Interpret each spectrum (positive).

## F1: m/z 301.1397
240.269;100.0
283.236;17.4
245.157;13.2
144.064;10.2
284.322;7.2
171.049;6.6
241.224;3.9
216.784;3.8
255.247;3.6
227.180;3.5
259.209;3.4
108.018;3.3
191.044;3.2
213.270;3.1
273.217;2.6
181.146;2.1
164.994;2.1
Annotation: Best ion formula, uncertain: C16H22NaO4+. A better scan would help confirm this. Elutes at 947 s.

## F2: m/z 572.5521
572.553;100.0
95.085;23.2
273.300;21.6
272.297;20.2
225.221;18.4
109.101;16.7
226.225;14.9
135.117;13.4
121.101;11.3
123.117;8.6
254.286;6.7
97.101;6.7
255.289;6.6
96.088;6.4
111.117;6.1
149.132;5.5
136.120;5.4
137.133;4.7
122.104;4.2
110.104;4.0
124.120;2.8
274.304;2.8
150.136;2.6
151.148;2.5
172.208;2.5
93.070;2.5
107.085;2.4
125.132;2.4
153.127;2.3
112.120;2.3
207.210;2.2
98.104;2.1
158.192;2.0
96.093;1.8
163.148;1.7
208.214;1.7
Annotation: Low-mass fragments fit 163.148 C12H19+, 153.127 C10H17O+, 151.148 C11H19+, 149.132 C11H17+, 137.133 C10H17+, 135.117 C10H15+, 125.132 C9H17+, 123.117 C9H15+, 121.101 C9H13+, 111.117 C8H15+, 109.101 C8H13+, 107.085 C8H11+, 97.101 C7H13+, 95.085 C7H11+, 93.070 C7H9+. Elutes at 958 s.

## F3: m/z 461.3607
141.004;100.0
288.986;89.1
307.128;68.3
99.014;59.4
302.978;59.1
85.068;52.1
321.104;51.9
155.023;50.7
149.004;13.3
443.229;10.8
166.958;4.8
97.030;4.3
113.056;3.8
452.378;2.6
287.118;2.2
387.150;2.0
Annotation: Best ion formula, uncertain: C29H49O4+. A better scan would help confirm this. Some main peaks are unassigned, so the spectrum may be mixed. Elutes at 959 s.

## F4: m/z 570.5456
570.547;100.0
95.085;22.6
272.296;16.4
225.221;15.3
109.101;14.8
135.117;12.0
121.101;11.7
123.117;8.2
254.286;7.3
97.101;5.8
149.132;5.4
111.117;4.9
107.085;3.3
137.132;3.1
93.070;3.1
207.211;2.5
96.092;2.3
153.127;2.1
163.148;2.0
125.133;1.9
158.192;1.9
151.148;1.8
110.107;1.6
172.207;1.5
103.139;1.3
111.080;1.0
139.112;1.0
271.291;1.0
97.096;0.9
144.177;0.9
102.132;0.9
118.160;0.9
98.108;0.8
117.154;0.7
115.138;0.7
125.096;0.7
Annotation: Low-mass fragments fit 163.148 C12H19+, 153.127 C10H17O+, 151.148 C11H19+, 149.132 C11H17+, 137.132 C10H17+, 135.117 C10H15+, 125.133 C9H17+, 123.117 C9H15+, 121.101 C9H13+, 111.117 C8H15+, 109.101 C8H13+, 107.085 C8H11+, 97.101 C7H13+, 95.085 C7H11+, 93.070 C7H9+. Elutes at 961 s.

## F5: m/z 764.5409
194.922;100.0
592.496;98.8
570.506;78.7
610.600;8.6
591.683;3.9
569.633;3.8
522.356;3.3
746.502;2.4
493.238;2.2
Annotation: Best ion formula, uncertain: C40H79NO10P+. A better scan would help confirm this. Elutes at 961 s.

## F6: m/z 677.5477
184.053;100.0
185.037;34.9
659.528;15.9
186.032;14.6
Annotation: Best ion formula, uncertain: C37H76N2O6P+. The selected precursor is its M+2 isotope peak. Elutes at 964 s.

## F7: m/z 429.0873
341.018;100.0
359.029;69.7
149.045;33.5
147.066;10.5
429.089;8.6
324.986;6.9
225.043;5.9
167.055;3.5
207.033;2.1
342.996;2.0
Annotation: Likely siloxane background ion. Confidence 0.95. Elutes at 968 s.

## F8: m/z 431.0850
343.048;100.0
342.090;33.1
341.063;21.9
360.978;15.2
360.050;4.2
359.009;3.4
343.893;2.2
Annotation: Likely inorganic or metal-containing ion. A better scan would help confirm this. Confidence 0.78. Elutes at 970 s.

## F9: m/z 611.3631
499.239;100.0 = C32H36O3P+ (C8H16 lost)
555.302;25.5 = C36H44O3P+ (C4H8 lost)
443.177;12.4 = C28H28O3P+ (C12H24 lost)
611.364;2.2 = C40H52O3P+ precursor
Annotation: Best ion formula, uncertain: C40H52O3P+. Likely class: Benzene and substituted derivatives. Confidence 0.66. Elutes at 981 s.
Ranked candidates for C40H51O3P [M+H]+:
- 0.10 CC(C)(C)c1ccc(OP(Oc2ccc(-c3ccccc3)cc2)Oc2ccc(C(C)(C)C)cc2C(C)(C)C)c(C(C)(C)C)c1 (in silico)
- 0.90 not listed

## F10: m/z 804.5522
183.963;100.0 = C2H3NO7P+
744.506;14.3 = C44H73O7P+•
745.502;6.1
Annotation: A weak lead: PC 38:7, C46H78NO8P, [M+H]+. A better scan would help confirm this. Confidence 0.67. Elutes at 985 s.

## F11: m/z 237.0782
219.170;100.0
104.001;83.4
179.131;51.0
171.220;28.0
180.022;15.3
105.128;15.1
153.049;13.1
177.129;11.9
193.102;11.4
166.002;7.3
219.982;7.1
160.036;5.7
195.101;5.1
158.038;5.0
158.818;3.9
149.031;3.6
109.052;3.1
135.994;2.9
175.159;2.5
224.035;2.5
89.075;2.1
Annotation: Best ion formula, uncertain: C12H14ClN2O+. A better scan would help confirm this. Some main peaks are unassigned, so the spectrum may be mixed. Elutes at 987 s.

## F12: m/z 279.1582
149.023;100.0 = C8H5O3+ (C8H18O lost)
Annotation: Likely formula C16H22O4 ([M+H]+, ion C16H23O4+). Likely class: Benzene and substituted derivatives. Confidence 0.77. Elutes at 990 s.
Ranked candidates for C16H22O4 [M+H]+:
- 0.27 Dibutyl phthalate, CCCCOC(=O)c1ccccc1C(=O)OCCCC
- 0.06 Diisobutyl phthalate, CC(C)COC(=O)c1ccccc1C(=O)OCC(C)C
- 0.05 Octyl hydrogen phthalate, CCCCCCCCOC(=O)c1ccccc1C(=O)O
- 0.62 not listed

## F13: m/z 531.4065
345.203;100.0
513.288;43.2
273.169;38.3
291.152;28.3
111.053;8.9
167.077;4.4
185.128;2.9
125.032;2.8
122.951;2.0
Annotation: Best ion formula, uncertain: C30H59O5S+. A better scan would help confirm this. Some main peaks are unassigned, so the spectrum may be mixed. Elutes at 991 s.

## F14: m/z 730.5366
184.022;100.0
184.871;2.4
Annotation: Best ion formula, uncertain: C40H77NO8P+. Elutes at 996 s.

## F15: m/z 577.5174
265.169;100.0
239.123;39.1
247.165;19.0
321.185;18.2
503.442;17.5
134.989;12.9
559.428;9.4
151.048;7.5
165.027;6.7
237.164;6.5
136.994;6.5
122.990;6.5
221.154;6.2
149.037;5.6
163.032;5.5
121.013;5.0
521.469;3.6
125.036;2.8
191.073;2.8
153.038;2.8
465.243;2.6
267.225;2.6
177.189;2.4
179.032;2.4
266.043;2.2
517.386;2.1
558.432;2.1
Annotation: Ion formula C37H69O4+; adduct and structure open. A better scan would help confirm this. Some main peaks are unassigned, so the spectrum may be mixed. Elutes at 1000 s.

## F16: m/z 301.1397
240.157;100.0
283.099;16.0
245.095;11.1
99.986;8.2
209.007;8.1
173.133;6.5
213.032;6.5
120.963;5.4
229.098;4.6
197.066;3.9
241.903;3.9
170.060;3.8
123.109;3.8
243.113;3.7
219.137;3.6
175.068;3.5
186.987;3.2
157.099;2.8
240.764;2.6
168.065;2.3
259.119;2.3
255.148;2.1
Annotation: Ion formula C16H22NaO4+; adduct and structure open. This ion alone may not settle the call. Elutes at 1011 s.

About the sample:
Organism or sample type: Homo sapiens
Acquired on: LTQ Velos ETD
Sample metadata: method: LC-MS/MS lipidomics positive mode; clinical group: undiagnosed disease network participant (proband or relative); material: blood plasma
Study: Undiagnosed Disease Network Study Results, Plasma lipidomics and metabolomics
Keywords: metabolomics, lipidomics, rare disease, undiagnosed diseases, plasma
